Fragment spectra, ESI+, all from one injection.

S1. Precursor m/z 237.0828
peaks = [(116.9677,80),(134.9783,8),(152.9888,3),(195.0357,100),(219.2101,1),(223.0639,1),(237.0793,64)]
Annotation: Likely calcium adduct ion: CaC8H21O3S+. Estimated probability 0.93. Observed at 37.9 min.

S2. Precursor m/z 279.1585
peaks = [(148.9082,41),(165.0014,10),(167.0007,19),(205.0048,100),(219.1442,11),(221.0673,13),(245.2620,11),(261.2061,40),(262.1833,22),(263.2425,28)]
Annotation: The ion is C16H23O4+. This scan alone may not settle the call. Some main peaks are unassigned, so the spectrum may be mixed. Observed at 38.2 min.

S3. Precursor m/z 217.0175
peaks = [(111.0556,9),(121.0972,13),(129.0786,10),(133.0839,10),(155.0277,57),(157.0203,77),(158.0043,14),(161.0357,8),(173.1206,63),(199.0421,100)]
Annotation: Unknown. Observed at 38.4 min.

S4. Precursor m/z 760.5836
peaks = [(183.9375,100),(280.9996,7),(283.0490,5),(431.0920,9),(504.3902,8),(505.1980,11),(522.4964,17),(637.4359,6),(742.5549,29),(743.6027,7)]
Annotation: Best ion formula, uncertain: C42H83NO8P+. This scan alone may not settle the call. Some main peaks are unassigned, so the spectrum may be mixed. Observed at 38.5 min.

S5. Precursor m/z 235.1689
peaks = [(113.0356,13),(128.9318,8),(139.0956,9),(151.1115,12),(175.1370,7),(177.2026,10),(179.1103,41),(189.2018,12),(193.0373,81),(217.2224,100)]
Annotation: Best ion formula, uncertain: C15H23O2+. This scan alone may not settle the call. Some main peaks are unassigned, so the spectrum may be mixed. Observed at 38.6 min.

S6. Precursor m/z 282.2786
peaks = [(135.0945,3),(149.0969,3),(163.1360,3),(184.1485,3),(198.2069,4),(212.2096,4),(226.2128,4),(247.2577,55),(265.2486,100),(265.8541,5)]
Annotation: Best ion formula, uncertain: C18H36NO+. Observed at 38.6 min.

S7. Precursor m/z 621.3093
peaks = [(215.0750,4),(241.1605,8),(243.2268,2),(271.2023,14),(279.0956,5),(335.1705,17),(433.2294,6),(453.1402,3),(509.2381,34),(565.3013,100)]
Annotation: The ion is C33H51O7P2+. This scan alone may not settle the call. Some main peaks are unassigned, so the spectrum may be mixed. Observed at 38.6 min.

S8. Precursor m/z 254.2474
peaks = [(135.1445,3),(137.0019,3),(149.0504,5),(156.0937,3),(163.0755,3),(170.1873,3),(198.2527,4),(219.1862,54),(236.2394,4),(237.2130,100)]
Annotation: The ion is C16H32NO+. This scan alone may not settle the call. Some main peaks are unassigned, so the spectrum may be mixed. Observed at 38.9 min.

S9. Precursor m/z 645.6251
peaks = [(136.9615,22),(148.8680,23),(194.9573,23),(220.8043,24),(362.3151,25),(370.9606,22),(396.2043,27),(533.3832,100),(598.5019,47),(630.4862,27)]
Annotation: Likely inorganic or metal-containing ion. Estimated probability 0.65. Observed at 38.9 min.

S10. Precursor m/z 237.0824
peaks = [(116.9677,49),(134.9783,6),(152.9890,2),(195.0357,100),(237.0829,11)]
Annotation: Likely calcium adduct ion: CaC8H21O3S+. Estimated probability 0.93. Observed at 38.9 min.

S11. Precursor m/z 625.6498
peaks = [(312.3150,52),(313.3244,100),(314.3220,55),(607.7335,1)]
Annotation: Best ion formula, uncertain: C40H83N2O2+. The selected precursor is its M+2 isotope peak. Observed at 39.0 min.

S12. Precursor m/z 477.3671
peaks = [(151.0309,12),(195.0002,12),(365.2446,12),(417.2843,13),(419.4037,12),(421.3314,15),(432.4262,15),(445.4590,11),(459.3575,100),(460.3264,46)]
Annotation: Precursor loses H2O to 459.3575. Fragment formulas: 459.3575 C28H47N2O3+, 421.3314 C26H45O4+. Best ion formula, uncertain: C28H49N2O4+. Observed at 39.0 min.

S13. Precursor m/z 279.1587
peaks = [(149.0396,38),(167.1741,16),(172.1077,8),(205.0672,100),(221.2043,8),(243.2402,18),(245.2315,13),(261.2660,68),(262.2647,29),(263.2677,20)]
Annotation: The ion is C16H23O4+. This scan alone may not settle the call. Some main peaks are unassigned, so the spectrum may be mixed. Observed at 39.4 min.

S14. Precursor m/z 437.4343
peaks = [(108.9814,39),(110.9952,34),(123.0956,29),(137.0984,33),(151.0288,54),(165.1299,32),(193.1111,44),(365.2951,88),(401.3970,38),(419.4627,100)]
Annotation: The ion is C29H57O2+. This scan alone may not settle the call. Some main peaks are unassigned, so the spectrum may be mixed. Observed at 39.5 min.

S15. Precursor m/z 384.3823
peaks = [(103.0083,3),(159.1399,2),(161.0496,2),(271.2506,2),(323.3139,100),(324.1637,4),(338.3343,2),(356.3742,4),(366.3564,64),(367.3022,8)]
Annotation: The ion is C24H50NO2+. Some main peaks are unassigned, so the spectrum may be mixed. Observed at 39.6 min.

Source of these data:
Species: Homo sapiens
Mass spectrometer: LTQ Orbitrap Velos
Run details: method: lipidomics, positive mode; material: Calu-3 2B4 cells; time: 12 hours; treatment: MERS-CoV delta16 mutant infection
Study: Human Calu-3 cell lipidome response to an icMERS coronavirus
